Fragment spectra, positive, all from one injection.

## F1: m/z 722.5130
266.3328: 2.63
359.3149: 32.25 "C21H43O4+"
362.3252: 5.21
364.3232: 100.00 "C23H42NO2+"
581.6051: 3.12
704.6149: 13.45
Result: The ion is C41H73NO7P+. Likely class: Glycerophospholipids. This scan alone may not settle the call. Retention time: 53.5 min.

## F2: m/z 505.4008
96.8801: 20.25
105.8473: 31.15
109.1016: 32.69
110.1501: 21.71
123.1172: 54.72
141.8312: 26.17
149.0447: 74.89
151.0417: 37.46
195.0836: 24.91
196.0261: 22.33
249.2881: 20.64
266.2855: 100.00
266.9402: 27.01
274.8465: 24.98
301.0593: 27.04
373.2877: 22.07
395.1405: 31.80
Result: Best ion formula, uncertain: C30H53N2O4+. Retention time: 53.7 min.

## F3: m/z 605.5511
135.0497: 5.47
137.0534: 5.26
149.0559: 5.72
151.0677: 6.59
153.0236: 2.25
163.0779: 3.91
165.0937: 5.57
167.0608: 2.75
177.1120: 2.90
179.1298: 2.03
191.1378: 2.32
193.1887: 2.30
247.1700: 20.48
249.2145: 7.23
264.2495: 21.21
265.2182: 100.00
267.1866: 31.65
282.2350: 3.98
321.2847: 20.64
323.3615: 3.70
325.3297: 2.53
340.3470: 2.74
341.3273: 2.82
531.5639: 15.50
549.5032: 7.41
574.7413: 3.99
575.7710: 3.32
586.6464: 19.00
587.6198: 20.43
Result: The ion is C39H73O4+. This scan alone may not settle the call. Retention time: 54.2 min.

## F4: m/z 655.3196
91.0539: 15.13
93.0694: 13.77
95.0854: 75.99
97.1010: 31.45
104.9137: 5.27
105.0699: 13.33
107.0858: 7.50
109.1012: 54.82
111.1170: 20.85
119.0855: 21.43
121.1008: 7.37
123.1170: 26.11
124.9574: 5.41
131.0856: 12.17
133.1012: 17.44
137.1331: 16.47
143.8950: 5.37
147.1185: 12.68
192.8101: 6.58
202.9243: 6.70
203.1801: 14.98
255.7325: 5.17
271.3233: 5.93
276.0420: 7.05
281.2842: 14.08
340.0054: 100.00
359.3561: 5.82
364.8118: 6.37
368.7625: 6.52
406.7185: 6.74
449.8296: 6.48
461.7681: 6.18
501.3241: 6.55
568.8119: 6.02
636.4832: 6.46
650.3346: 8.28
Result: Small ions: 137.1331 C10H17+, 133.1012 C10H13+, 131.0856 C10H11+, 123.1170 C9H15+, 121.1008 C9H13+, 119.0855 C9H11+, 111.1170 C8H15+, 109.1012 C8H13+, 107.0858 C8H11+, 105.0699 C8H9+, 97.1010 C7H13+, 95.0854 C7H11+, 93.0694 C7H9+, 91.0539 C7H7+. Retention time: 54.8 min.

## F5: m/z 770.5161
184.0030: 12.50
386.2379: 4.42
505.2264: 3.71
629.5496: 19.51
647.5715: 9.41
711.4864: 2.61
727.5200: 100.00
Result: Best ion formula, uncertain: C45H73NO7P+. Much of the strong signal is not assigned to this ion. Retention time: 55.0 min.

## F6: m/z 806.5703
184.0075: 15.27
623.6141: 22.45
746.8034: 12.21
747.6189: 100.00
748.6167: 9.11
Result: Best ion formula, uncertain: C46H81NO8P+. This scan alone may not settle the call. Much of the strong signal is not assigned to this ion. Retention time: 55.2 min.

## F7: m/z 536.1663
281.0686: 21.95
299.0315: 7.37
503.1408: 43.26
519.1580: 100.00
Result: Likely siloxane background ion. This scan alone may not settle the call. Retention time: 55.2 min.

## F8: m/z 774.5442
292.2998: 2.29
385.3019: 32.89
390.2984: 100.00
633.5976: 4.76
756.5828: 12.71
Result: The ion is C45H77NO7P+. This scan alone may not settle the call. Retention time: 55.2 min.

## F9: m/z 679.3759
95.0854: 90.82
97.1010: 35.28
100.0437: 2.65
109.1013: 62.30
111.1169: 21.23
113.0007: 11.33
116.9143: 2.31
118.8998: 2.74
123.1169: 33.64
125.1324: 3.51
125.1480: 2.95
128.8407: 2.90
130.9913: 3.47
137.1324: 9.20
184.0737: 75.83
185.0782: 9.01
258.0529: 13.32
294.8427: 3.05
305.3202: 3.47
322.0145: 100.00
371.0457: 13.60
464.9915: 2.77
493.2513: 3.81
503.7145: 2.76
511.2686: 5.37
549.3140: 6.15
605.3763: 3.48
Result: Small ions: 137.1324 C10H17+, 123.1169 C9H15+, 111.1169 C8H15+, 109.1013 C8H13+, 97.1010 C7H13+, 95.0854 C7H11+. Retention time: 55.2 min.

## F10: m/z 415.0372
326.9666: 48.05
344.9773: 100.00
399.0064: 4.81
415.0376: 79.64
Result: Likely inorganic or metal-containing ion. Retention time: 55.3 min.

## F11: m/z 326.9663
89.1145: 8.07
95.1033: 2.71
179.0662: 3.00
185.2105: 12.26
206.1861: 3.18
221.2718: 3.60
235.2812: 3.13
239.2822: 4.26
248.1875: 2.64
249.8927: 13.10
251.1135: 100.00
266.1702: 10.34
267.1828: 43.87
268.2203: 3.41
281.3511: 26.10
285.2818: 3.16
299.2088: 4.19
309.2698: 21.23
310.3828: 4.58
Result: Likely inorganic or metal-containing ion. This scan alone may not settle the call. Retention time: 55.3 min.

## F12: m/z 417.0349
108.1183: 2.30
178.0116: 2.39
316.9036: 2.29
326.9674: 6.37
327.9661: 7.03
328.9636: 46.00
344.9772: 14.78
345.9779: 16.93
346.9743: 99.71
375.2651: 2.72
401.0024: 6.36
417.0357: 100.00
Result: Likely inorganic or metal-containing ion. Retention time: 55.4 min.

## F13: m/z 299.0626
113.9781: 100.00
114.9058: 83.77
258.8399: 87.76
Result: [M+H]+ of C12H15N2O3PS; probably Quinalphos, CCOP(=S)(OCC)Oc1cnc2ccccc2n1 or a near isomer. Retention time: 55.4 min.

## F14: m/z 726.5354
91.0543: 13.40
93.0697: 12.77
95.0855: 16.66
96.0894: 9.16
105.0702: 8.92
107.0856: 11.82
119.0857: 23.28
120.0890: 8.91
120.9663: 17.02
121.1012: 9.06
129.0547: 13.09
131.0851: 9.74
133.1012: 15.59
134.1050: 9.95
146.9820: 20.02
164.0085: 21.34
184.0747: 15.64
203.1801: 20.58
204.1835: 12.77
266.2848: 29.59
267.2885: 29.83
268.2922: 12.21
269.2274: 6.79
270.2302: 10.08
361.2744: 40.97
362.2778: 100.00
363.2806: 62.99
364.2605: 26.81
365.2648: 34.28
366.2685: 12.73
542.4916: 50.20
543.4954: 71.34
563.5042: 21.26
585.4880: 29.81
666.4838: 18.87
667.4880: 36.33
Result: Small ions: 133.1012 C10H13+, 131.0851 C10H11+, 121.1012 C9H13+, 119.0857 C9H11+, 107.0856 C8H11+, 105.0702 C8H9+, 95.0855 C7H11+, 93.0697 C7H9+, 91.0543 C7H7+. Retention time: 55.6 min.

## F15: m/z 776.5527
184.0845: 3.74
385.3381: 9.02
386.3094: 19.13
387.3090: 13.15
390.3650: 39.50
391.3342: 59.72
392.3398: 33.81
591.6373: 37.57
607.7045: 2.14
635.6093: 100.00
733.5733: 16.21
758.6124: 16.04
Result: Best ion formula, uncertain: C45H77NO7P+. The selected precursor is its M+2 isotope peak. Retention time: 55.7 min.

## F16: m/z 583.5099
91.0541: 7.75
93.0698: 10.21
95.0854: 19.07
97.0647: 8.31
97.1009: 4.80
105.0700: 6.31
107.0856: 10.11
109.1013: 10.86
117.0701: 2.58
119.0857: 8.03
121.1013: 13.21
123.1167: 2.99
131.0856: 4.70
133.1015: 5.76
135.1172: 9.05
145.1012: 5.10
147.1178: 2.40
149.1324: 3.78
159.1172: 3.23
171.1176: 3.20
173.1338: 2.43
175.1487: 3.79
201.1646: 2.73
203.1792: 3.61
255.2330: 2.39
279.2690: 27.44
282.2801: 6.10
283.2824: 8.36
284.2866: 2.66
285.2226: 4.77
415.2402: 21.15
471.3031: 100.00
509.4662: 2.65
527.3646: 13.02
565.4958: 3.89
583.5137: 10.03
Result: Small ions: 145.1012 C11H13+, 135.1172 C10H15+, 133.1015 C10H13+, 121.1013 C9H13+, 119.0857 C9H11+, 109.1013 C8H13+, 107.0856 C8H11+, 105.0700 C8H9+, 95.0854 C7H11+, 93.0698 C7H9+, 91.0541 C7H7+. Retention time: 55.8 min.

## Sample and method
Organism: Homo sapiens
Mass spectrometer: LTQ Orbitrap Velos
Run details: time: 12 h; treatment: mock infection (no virus); method: lipidomics LC-MS/MS, positive mode, HSS T3, LTQ Orbitrap Velos; material: primary lung fibroblasts
Title: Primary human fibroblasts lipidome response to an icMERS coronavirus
